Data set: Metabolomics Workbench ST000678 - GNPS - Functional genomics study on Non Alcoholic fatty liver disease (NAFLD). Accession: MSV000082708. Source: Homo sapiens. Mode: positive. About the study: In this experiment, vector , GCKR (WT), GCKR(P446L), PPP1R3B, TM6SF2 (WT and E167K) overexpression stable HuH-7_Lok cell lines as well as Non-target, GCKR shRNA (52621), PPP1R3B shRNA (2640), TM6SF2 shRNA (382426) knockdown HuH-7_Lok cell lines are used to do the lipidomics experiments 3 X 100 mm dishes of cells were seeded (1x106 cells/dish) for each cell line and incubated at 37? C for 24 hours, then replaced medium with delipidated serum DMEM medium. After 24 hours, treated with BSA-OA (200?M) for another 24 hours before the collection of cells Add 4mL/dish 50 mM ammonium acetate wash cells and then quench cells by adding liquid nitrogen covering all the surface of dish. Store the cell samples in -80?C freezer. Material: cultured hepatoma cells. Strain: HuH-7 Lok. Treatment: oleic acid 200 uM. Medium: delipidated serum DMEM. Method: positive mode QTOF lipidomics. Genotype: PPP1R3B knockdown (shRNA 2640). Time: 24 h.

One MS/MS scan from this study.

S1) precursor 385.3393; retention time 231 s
55.0567/0.05 73.0784/0.05 81.0712/0.07 83.0875/0.06 88.1136/0.09 93.0742/0.04 95.0850/0.14[C7H11+] 133.1005/0.05[C10H13+] 135.1185/0.14 147.1153/0.05 147.1215/0.06 149.1352/0.14 157.0968/0.13[C7H13N2O2+] 159.1133/0.19[C7H15N2O2+] 161.1310/0.08 171.1181/0.06 173.1308/0.21 187.1552/0.04 199.1509/0.04 213.1707/0.20 217.1529/0.07[C10H21N2O3+] 219.1647/0.07 227.1756/0.14[C12H23N2O2+] 227.1863/0.05 245.1912/0.10 255.2046/0.15[C14H27N2O2+] 259.2386/0.12[C14H31N2O2+] 273.2676/0.08 293.2977/0.21 303.1512/0.20 324.9698/0.08 367.3073/0.16 367.3321/1.00[C22H43N2O2+ (loss of H2O)] 367.3525/0.13 368.3441/0.21 368.3742/0.06
Best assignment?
Ion formula probably C22H45N2O3+. This scan alone may not settle the call. Confidence 0.64.
